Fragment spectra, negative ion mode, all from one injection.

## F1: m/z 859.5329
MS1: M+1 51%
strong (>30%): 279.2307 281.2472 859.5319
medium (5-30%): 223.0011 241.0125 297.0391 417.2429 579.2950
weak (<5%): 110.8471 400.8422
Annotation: Ion formula C45H80O13P-; adduct and structure open. RT = 8.8 min Energy setting: 30.

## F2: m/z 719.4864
strong (>30%): 253.2179 [C16H29O2-]
medium (5-30%): 201.3006
Annotation: Ion formula probably C38H72O10P-. RT = 8.9 min Energy setting: 30.

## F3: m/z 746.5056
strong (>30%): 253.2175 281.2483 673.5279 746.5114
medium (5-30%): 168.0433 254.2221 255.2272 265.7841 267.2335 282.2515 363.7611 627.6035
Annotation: Ion formula C40H74O10P-; adduct and structure open. What was isolated is the M+1 isotope of that ion. RT = 8.9 min Energy setting: 30.

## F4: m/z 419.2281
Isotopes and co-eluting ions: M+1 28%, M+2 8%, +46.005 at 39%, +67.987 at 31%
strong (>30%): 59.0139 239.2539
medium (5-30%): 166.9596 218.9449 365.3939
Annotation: Ion formula C20H35O9-; adduct and structure open. A better scan would help confirm this. Much of the strong signal is not assigned to this ion. RT = 9.0 min Energy setting: 30.

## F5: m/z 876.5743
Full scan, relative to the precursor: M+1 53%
strong (>30%): 293.2482 [C19H33O2-] 301.2173 [C20H29O2-] 802.5442
medium (5-30%): 111.9361 242.9659 257.2289 303.2345 361.8394 810.6848
Annotation: C49H83NO10P-; most likely C47H80NO8P as [M+CH3COO]-. No structure assigned. Class: Glycerophospholipids. Confidence 0.86. RT = 9.0 min Energy setting: 30.

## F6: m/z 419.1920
strong (>30%): 59.0139 [C2H3O2-] 97.0660 [C6H9O-] 113.0604 [C6H9O2-]
medium (5-30%): 57.0344 [C3H5O-] 71.0128 281.8792
Annotation: Ion formula probably C19H31O10-. A better scan would help confirm this. Confidence 0.90. The spectrum may be mixed. RT = 9.0 min Energy setting: 30.

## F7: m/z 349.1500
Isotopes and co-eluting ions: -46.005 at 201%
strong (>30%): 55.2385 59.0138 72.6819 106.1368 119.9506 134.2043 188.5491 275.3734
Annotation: Ion formula probably C15H25O9-. A better scan would help confirm this. Much of the strong signal is not assigned to this ion. RT = 9.1 min Energy setting: 30.

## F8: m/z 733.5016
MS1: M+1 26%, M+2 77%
strong (>30%): 241.2166 [C15H29O2-] 281.2484 [C18H33O2-] 733.4989 [precursor]
medium (5-30%): 169.0695
Annotation: C39H74O10P-; most likely C39H75O10P as [M-H]-. No structure assigned. Confidence 0.76. RT = 9.3 min Energy setting: 30.

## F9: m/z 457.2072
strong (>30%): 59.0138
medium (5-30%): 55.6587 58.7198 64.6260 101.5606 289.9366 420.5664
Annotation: Ion formula probably C22H33O10-. This ion alone may not settle the call. Much of the strong signal is not assigned to this ion. The spectrum may be mixed. RT = 9.6 min Energy setting: 30.

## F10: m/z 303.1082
strong (>30%): 59.0138 [C2H3O2-] 87.0087 [C3H3O3-]
medium (5-30%): 77.9461 87.0453 [C4H7O2-] 99.0454 [C5H7O2-] 253.7260
Annotation: Ion formula probably C13H19O8-. Confidence 0.80. The spectrum may be mixed. RT = 10.0 min Energy setting: 30.

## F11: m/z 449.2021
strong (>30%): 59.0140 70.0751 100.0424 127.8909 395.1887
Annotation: Ion formula probably C20H33O11-. A better scan would help confirm this. Much of the strong signal is not assigned to this ion. The spectrum may be mixed. RT = 10.6 min Energy setting: 30.

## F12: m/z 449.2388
strong (>30%): 57.0347 [C3H5O-] 59.0138 [C2H3O2-] 72.0719 103.0302 115.0558 [C9H7-] 313.0806 326.8764
Annotation: Ion formula probably C21H37O10-. This ion alone may not settle the call. Confidence 0.83. The spectrum may be mixed. RT = 11.2 min Energy setting: 30.

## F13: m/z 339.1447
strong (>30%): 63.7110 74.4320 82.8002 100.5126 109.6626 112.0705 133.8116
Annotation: Ion formula probably C17H23O7-. This ion alone may not settle the call. The spectrum may be mixed. RT = 11.2 min Energy setting: 30.

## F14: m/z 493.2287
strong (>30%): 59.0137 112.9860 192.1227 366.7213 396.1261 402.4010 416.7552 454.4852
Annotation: Ion formula probably C22H37O12-. This ion alone may not settle the call. Much of the strong signal is not assigned to this ion. The spectrum may be mixed. RT = 11.5 min Energy setting: 30.

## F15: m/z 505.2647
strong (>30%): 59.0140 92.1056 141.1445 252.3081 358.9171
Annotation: Ion formula probably C24H41O11-. This ion alone may not settle the call. Much of the strong signal is not assigned to this ion. The spectrum may be mixed. RT = 11.6 min Energy setting: 30.

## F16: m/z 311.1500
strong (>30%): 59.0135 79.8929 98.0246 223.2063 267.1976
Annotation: Ion formula probably C16H23O6-. This ion alone may not settle the call. The spectrum may be mixed. RT = 11.6 min Energy setting: 30.

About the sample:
Sample origin: Caenorhabditis elegans
Acquired on: Thermo Orbitrap ID-X Tribrid
Sample: medium: NGM plates with OP50, 51 mM NaCl; material: whole worms (day 1 adults); time: day 1 adult; method: negative mode lipidomics, C18; genotype: osm-8(dr170) mutant; chromatography: Reversed phase; Thermo Accucore Vanquish C18+ UHPLC (100 x 2.1mm, 1.5um)
Title: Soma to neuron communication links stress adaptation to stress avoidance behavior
